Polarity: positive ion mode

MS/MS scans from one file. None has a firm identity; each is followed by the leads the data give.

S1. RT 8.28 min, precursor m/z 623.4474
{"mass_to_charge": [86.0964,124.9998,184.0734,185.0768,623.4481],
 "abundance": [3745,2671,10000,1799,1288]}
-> Ion formula C32H65NO8P+; adduct and structure open. Likely class: Glycerophospholipids. What was isolated is the M+1 isotope of that ion. Confidence 0.98.

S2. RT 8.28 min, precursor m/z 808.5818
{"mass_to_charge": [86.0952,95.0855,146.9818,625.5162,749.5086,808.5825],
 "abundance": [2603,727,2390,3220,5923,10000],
 "ann": ["","C7H11+","C2H5NaO4P+","","C41H75NaO8P+ (C3H9N lost)","C44H84NNaO8P+ precursor"]}
-> Probably PC 36:2, C44H84NO8P, as [M+Na]+. Confidence 0.82.

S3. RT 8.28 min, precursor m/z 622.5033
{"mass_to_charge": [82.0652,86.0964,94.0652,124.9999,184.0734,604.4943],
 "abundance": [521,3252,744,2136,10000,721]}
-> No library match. Formula: undetermined. Fragments with one fitting formula: 94.0652 C6H8N+, 86.0964 C5H12N+, 82.0652 C5H8N+.

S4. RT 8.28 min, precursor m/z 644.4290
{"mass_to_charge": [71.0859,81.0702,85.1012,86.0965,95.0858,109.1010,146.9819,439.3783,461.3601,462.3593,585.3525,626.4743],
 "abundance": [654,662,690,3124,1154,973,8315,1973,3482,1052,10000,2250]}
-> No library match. Formula: undetermined. Fragments with one fitting formula: 109.1010 C8H13+, 95.0858 C7H11+, 86.0965 C5H12N+, 85.1012 C6H13+, 81.0702 C6H9+, 71.0859 C5H11+. Possible markers: 86.0965 (leucine or isoleucine immonium).

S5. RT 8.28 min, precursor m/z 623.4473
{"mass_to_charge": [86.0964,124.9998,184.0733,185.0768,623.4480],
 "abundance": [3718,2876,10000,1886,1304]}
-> Ion formula C32H65NO8P+; adduct and structure open. Likely class: Glycerophospholipids. What was isolated is the M+1 isotope of that ion. Confidence 0.98.

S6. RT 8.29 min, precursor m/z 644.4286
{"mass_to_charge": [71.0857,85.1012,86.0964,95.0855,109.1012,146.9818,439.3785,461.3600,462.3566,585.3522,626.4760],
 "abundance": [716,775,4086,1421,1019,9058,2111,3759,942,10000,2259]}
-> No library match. Formula: undetermined. Fragments with one fitting formula: 109.1012 C8H13+, 95.0855 C7H11+, 86.0964 C5H12N+, 85.1012 C6H13+, 71.0857 C5H11+. Possible markers: 86.0964 (leucine or isoleucine immonium).

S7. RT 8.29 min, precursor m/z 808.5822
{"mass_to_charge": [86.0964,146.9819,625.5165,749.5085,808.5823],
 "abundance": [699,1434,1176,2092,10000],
 "ann": ["C5H12N+","C2H5NaO4P+","","C41H75NaO8P+ (C3H9N lost)","C44H84NNaO8P+ precursor"]}
-> Probably PC 36:2, C44H84NO8P, as [M+Na]+. Confidence 0.82.

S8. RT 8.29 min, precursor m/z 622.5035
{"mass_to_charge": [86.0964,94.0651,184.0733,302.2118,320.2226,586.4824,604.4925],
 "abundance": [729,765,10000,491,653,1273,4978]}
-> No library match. Formula: undetermined. Precursor loses H2O to 604.4925, 2 H2O to 586.4824. Fragments with one fitting formula: 94.0651 C6H8N+, 86.0964 C5H12N+.

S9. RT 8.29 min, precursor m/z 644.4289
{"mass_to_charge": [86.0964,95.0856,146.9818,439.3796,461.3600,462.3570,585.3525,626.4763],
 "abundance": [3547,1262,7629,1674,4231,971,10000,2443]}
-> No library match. Formula: undetermined. Fragments with one fitting formula: 95.0856 C7H11+, 86.0964 C5H12N+. Possible markers: 86.0964 (leucine or isoleucine immonium).

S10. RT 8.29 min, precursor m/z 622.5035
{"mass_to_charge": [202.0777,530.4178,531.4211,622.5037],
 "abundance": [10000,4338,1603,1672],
 "ann": ["C16H10+•","","","C37H68NO6+ precursor"]}
-> Ion formula C37H68NO6+; adduct and structure open. This scan alone may not settle the call. Confidence 0.93.

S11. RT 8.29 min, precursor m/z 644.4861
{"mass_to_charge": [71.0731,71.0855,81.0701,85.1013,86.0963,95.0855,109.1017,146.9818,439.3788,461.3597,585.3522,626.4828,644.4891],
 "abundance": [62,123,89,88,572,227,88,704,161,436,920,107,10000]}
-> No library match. Formula: undetermined. Fragments with one fitting formula: 95.0855 C7H11+, 86.0963 C5H12N+, 85.1013 C6H13+, 81.0701 C6H9+, 71.0855 C5H11+. Possible markers: 86.0963 (leucine or isoleucine immonium).

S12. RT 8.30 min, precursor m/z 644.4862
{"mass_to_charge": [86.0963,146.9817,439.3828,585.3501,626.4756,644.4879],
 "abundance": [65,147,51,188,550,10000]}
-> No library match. Formula: undetermined. Precursor loses H2O to 626.4756. Fragments with one fitting formula: 86.0963 C5H12N+.

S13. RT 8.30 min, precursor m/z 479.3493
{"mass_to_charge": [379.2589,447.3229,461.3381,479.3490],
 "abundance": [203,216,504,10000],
 "ann": ["","C29H44NaO2+ (CH4O lost)","C30H46NaO2+ (H2O lost)","C30H48NaO3+ precursor"]}
-> Best ion formula, uncertain: C30H48NaO3+. Confidence 0.72.

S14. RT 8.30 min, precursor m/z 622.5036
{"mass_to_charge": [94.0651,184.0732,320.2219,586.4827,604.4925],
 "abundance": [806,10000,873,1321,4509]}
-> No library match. Formula: undetermined. Precursor loses H2O to 604.4925, 2 H2O to 586.4827. Fragments with one fitting formula: 94.0651 C6H8N+.

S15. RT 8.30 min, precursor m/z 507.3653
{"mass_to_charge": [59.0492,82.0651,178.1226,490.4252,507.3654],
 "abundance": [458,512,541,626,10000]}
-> Ion formula C28H52NaO6+; adduct and structure open. Another ion of the same compound would help confirm this.

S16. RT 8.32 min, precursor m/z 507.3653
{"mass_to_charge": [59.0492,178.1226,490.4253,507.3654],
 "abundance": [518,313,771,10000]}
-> Ion formula C28H52NaO6+; adduct and structure open. Another ion of the same compound would help confirm this.
